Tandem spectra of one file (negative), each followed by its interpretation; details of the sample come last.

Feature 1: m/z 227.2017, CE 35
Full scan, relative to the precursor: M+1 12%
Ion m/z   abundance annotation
59.0135   100       C2H3O2-
227.2012  92        C14H27O2- (precursor)
166.9830  26
148.9726  10
167.8755  9
56.9015   9
117.0270  8
156.1772  8
140.0075  8
97.0686   7
ID: Ion formula C14H27O2-; adduct and structure open. A better scan would help confirm this. (p = 0.98). Observed at 7.8 min.
Ranked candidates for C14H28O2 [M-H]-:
- Dodecyl acetate, CCCCCCCCCCCCOC(C)=O, p=22%
- none of these, p=78%

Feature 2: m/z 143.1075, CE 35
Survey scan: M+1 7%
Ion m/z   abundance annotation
59.0135   100       C2H3O2- loss of C6H12
61.0177   11
143.1073  10        C8H15O2- (precursor)
99.0060   9
60.9928   4
ID: Likely formula C8H16O2 ([M-H]-, ion C8H15O2-). A better scan would help confirm this. (p = 0.73). Observed at 7.8 min.
Ranked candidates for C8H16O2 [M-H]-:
- octanoate, CCCCCCCC(=O)O, p=27%
- Hexyl acetate, CCCCCCOC(C)=O, p=3%
- none of these, p=70%

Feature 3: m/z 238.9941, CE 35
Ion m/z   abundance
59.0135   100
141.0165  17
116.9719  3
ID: Likely salt cluster ion: C4H9O8PNa-. (p = 0.97) The spectrum may be mixed. Observed at 7.8 min.

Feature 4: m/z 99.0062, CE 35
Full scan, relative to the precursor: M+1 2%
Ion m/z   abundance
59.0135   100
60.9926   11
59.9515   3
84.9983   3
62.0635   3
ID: Likely salt cluster ion: C2H4O3Na-. A better scan would help confirm this. (p = 0.95). Observed at 7.8 min.

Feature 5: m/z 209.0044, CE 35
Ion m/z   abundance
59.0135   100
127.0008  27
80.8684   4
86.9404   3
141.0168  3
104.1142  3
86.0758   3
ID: Likely salt cluster ion: C5H7O6Na2-. (p = 0.97). Observed at 7.8 min.

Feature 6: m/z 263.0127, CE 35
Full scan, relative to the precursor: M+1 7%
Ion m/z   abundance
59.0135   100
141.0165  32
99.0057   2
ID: Likely salt cluster ion: C6H10O7Na3-. (p = 0.97). Observed at 7.8 min.

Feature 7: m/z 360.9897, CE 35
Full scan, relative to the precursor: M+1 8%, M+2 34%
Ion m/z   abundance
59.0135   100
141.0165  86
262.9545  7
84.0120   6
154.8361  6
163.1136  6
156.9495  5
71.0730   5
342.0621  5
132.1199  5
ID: Likely salt cluster ion: C6H13O11PNa3-. (p = 0.93). Observed at 7.8 min.

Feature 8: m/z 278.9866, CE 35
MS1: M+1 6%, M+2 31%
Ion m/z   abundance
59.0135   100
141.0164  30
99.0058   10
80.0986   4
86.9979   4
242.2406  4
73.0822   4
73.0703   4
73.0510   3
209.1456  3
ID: Likely salt cluster ion: C4H10O9PNa2-. (p = 0.97). Observed at 7.8 min.

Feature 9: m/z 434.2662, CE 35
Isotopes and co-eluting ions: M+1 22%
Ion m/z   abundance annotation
374.2443  100       C21H32N3O3- loss of C2H4O2
375.2479  7
116.9718  7
59.0133   5         C2H3O2-
238.9118  3
76.0046   2
148.1056  2
ID: Likely formula C21H33N3O3 ([M+CH3COO]-, ion C23H36N3O5-). Class: Benzene and substituted derivatives. (p = 0.78). Observed at 7.8 min.
Ranked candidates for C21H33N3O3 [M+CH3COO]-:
- CC(C)(C)C(=O)Nc1cc(NC(=O)C(C)(C)C)cc(NC(=O)C(C)(C)C)c1, p=42%
- N-[3,5-bis(3-methylbutanoylamino)phenyl]-3-methylbutanamide, CC(C)CC(=O)Nc1cc(NC(=O)CC(C)C)cc(NC(=O)CC(C)C)c1, p=4%
- none of these, p=54%

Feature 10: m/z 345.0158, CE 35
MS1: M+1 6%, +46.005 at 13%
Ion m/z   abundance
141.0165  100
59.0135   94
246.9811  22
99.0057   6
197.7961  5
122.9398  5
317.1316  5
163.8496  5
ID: Likely salt cluster ion: C8H13O9Na4-. (p = 0.91). Observed at 7.8 min.

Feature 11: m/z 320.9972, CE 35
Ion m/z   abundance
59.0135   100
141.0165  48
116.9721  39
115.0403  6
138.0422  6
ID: Likely salt cluster ion: C8H12O8Na2K-. (p = 0.97) The spectrum may be mixed. Observed at 7.8 min.

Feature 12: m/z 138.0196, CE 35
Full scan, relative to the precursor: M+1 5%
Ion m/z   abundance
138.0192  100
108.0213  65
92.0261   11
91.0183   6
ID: Likely formula C6H5NO3 ([M-H]-, ion C6H4NO3-). Observed at 7.8 min.

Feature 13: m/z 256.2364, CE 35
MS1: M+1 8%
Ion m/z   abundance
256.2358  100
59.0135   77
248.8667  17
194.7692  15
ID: Ion formula C16H31O2-; adduct and structure open. The selected precursor is its M+1 isotope peak. (p = 0.96). Observed at 7.8 min.

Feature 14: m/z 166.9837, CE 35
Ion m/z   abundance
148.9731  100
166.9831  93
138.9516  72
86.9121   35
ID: Reads as inorganic or metal-containing ion. A better scan would help confirm this. (p = 0.78). Observed at 7.8 min.

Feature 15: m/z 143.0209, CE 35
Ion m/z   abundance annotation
59.0135   100
61.0178   13
99.0061   9
60.0168   5
60.9928   4         CHO3- loss of C2H2N4
ID: Tentative composition C3H3N4O3-. (p = 0.58) The spectrum may be mixed. Observed at 7.8 min.

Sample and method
Source: Vibrio cholerae
Mass spectrometer: Thermo Fusion Orbitrap
This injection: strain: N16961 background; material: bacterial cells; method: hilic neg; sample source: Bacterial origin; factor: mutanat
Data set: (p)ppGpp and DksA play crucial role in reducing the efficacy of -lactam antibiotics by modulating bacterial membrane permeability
